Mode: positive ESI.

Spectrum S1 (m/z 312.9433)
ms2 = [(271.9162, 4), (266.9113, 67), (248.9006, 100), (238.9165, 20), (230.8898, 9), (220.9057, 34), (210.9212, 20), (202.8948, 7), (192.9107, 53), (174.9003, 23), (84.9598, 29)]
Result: Reads as inorganic or metal-containing ion. (p = 0.80). RT = 7.9 min

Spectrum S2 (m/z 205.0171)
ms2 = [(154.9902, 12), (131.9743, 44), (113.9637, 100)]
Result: Reads as inorganic or metal-containing ion. (p = 0.80). RT = 7.8 min

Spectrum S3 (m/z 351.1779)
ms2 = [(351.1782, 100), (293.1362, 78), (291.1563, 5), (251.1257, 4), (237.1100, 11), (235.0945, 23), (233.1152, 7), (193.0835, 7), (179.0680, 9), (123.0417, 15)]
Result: Likely formula C17H28O6 ([M+Na]+, ion C17H28NaO6+). (p = 0.87). RT = 7.6 min.
Peak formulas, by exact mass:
m/z 351.1782 C17H28NaO6+ (precursor)
m/z 293.1362 C14H22NaO5+
m/z 291.1563 C15H24NaO4+
m/z 251.1257 C12H20NaO4+
m/z 237.1100 C11H18NaO4+
m/z 235.0945 C11H16NaO4+
m/z 233.1152 C12H18NaO3+
m/z 193.0835 C9H14NaO3+

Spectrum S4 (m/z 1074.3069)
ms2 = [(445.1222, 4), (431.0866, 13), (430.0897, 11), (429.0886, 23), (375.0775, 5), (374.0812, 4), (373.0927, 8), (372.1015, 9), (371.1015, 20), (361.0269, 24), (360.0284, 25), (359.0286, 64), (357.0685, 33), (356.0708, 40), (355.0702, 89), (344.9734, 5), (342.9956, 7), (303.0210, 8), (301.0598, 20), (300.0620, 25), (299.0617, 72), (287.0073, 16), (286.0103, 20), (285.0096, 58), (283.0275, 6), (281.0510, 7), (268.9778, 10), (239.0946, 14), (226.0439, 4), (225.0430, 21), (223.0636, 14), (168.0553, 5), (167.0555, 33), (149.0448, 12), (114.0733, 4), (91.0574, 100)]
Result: Reads as siloxane background ion. (p = 0.95). RT = 7.7 min

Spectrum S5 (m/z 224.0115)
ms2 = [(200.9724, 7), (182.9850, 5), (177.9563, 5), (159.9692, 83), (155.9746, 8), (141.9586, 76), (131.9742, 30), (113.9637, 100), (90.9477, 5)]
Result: Reads as inorganic or metal-containing ion. (p = 0.80). RT = 7.9 min

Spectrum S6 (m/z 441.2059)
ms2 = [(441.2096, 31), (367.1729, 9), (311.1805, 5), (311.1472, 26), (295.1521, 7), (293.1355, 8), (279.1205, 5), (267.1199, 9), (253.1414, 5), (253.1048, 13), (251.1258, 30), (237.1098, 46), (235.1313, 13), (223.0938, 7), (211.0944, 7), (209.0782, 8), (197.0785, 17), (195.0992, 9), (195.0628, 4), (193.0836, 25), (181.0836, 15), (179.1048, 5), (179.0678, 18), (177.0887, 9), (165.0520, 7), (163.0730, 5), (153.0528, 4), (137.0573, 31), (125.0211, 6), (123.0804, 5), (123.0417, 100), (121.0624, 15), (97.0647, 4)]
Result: Probably not a sample metabolite as such: magnesium adduct ion, MgC17H34N2O8Na+. (p = 0.56). RT = 7.6 min

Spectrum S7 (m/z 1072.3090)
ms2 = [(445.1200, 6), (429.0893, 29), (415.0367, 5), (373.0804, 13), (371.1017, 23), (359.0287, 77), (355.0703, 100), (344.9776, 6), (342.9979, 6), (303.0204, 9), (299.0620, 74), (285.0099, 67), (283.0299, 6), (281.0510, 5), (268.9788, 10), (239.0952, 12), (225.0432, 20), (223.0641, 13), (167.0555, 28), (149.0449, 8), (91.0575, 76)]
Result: Reads as siloxane background ion. (p = 0.95). RT = 7.6 min

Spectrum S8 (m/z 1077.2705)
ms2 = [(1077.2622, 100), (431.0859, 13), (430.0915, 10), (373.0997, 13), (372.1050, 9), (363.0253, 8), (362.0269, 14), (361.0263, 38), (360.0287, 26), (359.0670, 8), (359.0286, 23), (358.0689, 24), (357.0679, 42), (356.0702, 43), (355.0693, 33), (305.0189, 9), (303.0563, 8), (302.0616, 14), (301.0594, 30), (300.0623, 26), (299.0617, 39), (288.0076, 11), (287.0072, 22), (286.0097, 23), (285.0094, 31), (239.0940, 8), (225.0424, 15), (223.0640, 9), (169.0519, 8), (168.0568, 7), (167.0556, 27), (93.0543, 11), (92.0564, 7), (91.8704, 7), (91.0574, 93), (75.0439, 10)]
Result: Fragments with one fitting formula: 93.0543 C3H9O3+, 75.0439 C3H7O2+. Formula: undetermined. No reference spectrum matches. RT = 7.7 min

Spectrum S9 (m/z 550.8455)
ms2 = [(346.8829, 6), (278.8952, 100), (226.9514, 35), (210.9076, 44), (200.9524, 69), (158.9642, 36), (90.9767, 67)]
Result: Reads as inorganic or metal-containing ion. (p = 0.80). RT = 7.8 min

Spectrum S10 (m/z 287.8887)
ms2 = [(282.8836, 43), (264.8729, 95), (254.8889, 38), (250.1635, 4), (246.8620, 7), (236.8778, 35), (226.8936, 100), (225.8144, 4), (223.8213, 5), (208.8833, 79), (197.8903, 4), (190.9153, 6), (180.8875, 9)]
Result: Reads as inorganic or metal-containing ion. (p = 0.80). RT = 7.9 min

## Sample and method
Acquired on: Q Exactive
Study design: Small molecules were examined in the inhibitory zone of Marinobacter cultures. Cultures appear to be grown with and without 3 mM iron, with A and B series replicates, and compared by LC-MS/MS.
Run type: blank
Data set: Bacterial inhibitory zone exp 20190118
Accession: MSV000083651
